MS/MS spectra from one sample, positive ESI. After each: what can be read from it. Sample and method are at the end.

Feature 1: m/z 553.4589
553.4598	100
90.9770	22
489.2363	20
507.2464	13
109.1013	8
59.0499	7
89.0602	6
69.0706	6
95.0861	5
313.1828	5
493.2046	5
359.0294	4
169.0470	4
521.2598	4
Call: Low-mass fragments fit 109.1013 C8H13+, 95.0861 C7H11+, 89.0602 C4H9O2+. Commonly read as 89.0602 (polyethylene glycol unit), though other structures fit. No formula scored well. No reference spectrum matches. Retention time: 3011 s.

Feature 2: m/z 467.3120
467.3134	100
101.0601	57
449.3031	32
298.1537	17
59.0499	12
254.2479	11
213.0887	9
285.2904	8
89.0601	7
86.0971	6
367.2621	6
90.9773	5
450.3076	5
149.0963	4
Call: Mass differences fit H2O to 449.3031. Formula candidates: C25H43N2O6+, score 0.57. The first would be C25H42N2O6 as [M+H]+. If C25H43N2O6+: assigned ions: 449.3031 C25H41N2O5+, 285.2904 C17H37N2O+, 254.2479 C16H32NO+, 149.0963 C10H13O+, 101.0601 C5H9O2+, 86.0971 C5H12N+, 59.0499 C3H7O+. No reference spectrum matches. Retention time: 3018 s.

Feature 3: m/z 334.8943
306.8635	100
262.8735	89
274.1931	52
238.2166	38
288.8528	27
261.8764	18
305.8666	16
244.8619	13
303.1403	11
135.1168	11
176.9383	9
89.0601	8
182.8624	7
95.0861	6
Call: Mass differences fit C2H4 to 306.8635, C2H6O to 288.8528. Low-mass fragments fit 95.0861 C7H11+, 89.0601 C4H9O2+. No formula scored well. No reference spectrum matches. Retention time: 3025 s.

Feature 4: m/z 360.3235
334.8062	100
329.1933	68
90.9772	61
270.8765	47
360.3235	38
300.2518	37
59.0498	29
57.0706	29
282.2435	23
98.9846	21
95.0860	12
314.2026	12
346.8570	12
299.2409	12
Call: Composition C22H43NNaO+; not identified further. This ion alone may not settle the call. Retention time: 3038 s.

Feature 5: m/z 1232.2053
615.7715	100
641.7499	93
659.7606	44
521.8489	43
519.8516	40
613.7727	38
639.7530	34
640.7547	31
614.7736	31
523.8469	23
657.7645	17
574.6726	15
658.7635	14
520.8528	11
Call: No formula scored well. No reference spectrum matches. Retention time: 3055 s.

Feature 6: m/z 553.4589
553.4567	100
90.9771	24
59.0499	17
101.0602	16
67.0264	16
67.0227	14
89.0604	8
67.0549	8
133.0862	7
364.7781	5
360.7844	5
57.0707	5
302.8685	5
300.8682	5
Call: Low-mass fragments fit 133.0862 C6H13O3+, 101.0602 C5H9O2+, 89.0604 C4H9O2+, 67.0549 C5H7+. Commonly read as 133.0862 (polyethylene glycol unit), 89.0604 (polyethylene glycol unit), though other structures fit. No formula scored well. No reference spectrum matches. Retention time: 3057 s.

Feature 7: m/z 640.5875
283.2632	100 <C18H35O2+>
59.0500	11 <C3H7O+>
101.0601	11 <C5H9O2+>
90.9773	10
284.2666	7
266.9830	3
255.2319	3
640.5826	3 <C39H78NO5+ precursor>
364.7834	2
87.0444	2
57.0342	2
Call: Tentative composition C39H78NO5+. Retention time: 3085 s.
Ranked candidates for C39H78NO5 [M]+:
bis(2-hexadecanoyloxyethyl)-(2-hydroxyethyl)-methylazanium, CCCCCCCCCCCCCCCC(=O)OCC[N+](C)(CCO)CCOC(=O)CCCCCCCCCCCCCCC (11%)
something else (89%)

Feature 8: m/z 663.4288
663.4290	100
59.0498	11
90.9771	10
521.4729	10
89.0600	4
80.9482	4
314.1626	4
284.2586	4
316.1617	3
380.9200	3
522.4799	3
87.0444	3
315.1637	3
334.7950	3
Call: Low-mass fragments fit 89.0600 C4H9O2+, 87.0444 C4H7O2+, 59.0498 C3H7O+. Commonly read as 89.0600 (polyethylene glycol unit), though other structures fit. No formula scored well. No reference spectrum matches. Retention time: 3126 s.

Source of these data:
Sample origin: Bathymodiolus brooksi
Mass spectrometer: Q Exactive
Study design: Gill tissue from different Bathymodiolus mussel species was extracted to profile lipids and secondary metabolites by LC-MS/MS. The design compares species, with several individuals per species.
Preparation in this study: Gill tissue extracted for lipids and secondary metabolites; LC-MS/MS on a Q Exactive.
Material: gill tissue
Title: Bathymodiolus comp
MassIVE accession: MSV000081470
